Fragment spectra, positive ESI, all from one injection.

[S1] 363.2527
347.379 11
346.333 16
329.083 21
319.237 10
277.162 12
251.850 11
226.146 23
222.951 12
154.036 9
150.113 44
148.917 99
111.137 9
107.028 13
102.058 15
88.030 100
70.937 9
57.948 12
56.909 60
Tentative composition C22H35O4+. Much of the strong signal is not assigned to this ion. Eluted at 3374 s.

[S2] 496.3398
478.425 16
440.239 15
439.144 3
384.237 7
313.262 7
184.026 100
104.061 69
Tentative composition C24H51NO7P+. This scan alone may not settle the call. Much of the strong signal is not assigned to this ion. Eluted at 3375 s.

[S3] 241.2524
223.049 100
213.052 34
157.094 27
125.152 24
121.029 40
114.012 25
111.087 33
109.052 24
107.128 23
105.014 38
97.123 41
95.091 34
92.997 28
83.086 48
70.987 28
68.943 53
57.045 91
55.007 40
Tentative composition C16H33O+. Much of the strong signal is not assigned to this ion. Eluted at 3376 s.

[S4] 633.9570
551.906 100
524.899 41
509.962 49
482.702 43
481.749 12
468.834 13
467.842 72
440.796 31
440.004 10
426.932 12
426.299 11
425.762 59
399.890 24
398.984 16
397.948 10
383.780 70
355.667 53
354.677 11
Reads as inorganic or metal-containing ion. Eluted at 3372 s.

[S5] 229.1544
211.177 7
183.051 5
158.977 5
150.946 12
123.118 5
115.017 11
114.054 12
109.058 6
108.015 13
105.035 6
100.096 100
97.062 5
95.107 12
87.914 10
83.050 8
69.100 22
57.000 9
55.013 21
Tentative composition C11H21N2O3+. This scan alone may not settle the call. Eluted at 3373 s.

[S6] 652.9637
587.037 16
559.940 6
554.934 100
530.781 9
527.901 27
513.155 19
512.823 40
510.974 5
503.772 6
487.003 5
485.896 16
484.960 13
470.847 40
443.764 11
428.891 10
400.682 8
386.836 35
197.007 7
Reads as inorganic or metal-containing ion. Eluted at 3373 s.

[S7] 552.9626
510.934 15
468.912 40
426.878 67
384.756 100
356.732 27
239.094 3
Reads as inorganic or metal-containing ion. Eluted at 3375 s.

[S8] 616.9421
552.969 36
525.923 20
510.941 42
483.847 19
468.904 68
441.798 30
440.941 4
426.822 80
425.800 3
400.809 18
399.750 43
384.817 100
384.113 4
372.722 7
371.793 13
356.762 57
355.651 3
Reads as inorganic or metal-containing ion. Eluted at 3374 s.

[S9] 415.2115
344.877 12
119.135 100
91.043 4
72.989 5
Tentative composition C24H31O6+. This scan alone may not settle the call. Much of the strong signal is not assigned to this ion. Eluted at 3372 s.

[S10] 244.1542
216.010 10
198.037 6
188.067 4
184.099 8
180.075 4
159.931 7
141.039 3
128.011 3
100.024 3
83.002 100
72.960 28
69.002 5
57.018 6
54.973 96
Ion formula C12H22NO4+; adduct and structure open. This scan alone may not settle the call. Much of the strong signal is not assigned to this ion. Eluted at 3375 s.

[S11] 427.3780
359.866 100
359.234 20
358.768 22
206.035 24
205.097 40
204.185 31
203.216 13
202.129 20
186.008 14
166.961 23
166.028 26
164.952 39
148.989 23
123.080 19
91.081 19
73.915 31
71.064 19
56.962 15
Ion formula C26H51O4+; adduct and structure open. This scan alone may not settle the call. Much of the strong signal is not assigned to this ion. Eluted at 3375 s.

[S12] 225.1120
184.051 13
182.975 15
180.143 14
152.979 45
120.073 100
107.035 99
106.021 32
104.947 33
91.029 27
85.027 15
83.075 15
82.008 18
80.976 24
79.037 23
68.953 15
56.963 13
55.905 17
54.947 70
Ion formula C12H17O4+; adduct and structure open. This scan alone may not settle the call. Much of the strong signal is not assigned to this ion. Eluted at 3375 s.

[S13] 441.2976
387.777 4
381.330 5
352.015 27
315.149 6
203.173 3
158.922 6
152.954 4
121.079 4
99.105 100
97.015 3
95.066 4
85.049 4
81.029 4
Tentative composition C26H42NaO4+. This ion alone may not settle the call. Much of the strong signal is not assigned to this ion. Eluted at 3375 s.

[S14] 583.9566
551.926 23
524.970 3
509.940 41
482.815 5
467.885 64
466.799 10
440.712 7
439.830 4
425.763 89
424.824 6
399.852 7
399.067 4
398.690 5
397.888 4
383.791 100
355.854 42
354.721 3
Reads as inorganic or metal-containing ion. Eluted at 3372 s.

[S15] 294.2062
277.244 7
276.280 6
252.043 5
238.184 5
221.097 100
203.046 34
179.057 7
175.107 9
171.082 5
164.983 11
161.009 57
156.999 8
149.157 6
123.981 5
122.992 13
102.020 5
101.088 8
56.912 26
Tentative composition C17H28NO3+. Much of the strong signal is not assigned to this ion. Eluted at 3375 s.

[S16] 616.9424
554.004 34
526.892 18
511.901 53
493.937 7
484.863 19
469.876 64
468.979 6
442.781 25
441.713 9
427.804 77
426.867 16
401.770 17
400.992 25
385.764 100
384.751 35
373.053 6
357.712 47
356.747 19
Reads as inorganic or metal-containing ion. Eluted at 3375 s.

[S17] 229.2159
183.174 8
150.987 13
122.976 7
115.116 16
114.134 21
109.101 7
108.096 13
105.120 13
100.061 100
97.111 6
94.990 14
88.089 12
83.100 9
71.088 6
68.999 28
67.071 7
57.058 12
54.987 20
Unknown. Eluted at 3374 s.

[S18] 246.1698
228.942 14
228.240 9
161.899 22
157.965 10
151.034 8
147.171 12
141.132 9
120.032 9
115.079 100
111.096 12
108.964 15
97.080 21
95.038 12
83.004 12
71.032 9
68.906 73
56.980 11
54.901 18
Tentative composition C12H24NO4+. Much of the strong signal is not assigned to this ion. Eluted at 3372 s.

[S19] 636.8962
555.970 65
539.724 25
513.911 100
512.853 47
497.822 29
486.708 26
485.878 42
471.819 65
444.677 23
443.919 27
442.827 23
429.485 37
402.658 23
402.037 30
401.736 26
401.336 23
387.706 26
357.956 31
Reads as inorganic or metal-containing ion. Eluted at 3372 s.

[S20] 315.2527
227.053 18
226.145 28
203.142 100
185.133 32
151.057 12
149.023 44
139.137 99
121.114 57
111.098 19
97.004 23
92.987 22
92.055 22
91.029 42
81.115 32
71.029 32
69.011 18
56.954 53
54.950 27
Tentative composition C18H35O4+. This scan alone may not settle the call. Much of the strong signal is not assigned to this ion. Eluted at 3375 s.

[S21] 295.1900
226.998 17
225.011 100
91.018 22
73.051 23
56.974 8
Reads as siloxane background ion. This scan alone may not settle the call. Eluted at 3373 s.

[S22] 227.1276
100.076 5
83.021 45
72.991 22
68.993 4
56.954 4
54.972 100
Ion formula C12H19O4+; adduct and structure open. This scan alone may not settle the call. Much of the strong signal is not assigned to this ion. Eluted at 3375 s.

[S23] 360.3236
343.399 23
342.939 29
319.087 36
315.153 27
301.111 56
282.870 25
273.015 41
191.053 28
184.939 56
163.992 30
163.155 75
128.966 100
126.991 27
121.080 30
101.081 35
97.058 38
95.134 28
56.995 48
Unassigned. Eluted at 3372 s.

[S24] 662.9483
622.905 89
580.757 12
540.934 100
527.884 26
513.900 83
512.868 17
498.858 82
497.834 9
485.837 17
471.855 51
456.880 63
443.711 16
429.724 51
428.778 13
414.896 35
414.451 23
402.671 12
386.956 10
Reads as inorganic or metal-containing ion. Eluted at 3373 s.

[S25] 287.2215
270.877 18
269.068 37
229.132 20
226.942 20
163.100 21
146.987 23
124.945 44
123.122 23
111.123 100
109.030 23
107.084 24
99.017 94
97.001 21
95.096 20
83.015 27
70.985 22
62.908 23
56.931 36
Tentative composition C16H31O4+. Much of the strong signal is not assigned to this ion. Eluted at 3375 s.

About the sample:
Source: Homo sapiens
Acquired on: Orbitrap Eclipse
Study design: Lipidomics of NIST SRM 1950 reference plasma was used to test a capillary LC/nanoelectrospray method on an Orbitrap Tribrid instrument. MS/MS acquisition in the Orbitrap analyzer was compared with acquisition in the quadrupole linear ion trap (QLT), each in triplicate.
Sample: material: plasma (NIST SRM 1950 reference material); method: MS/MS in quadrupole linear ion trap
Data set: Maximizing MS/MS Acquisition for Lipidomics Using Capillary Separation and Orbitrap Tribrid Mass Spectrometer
Keywords: lipidomics, nanoLC, tribrid instrument
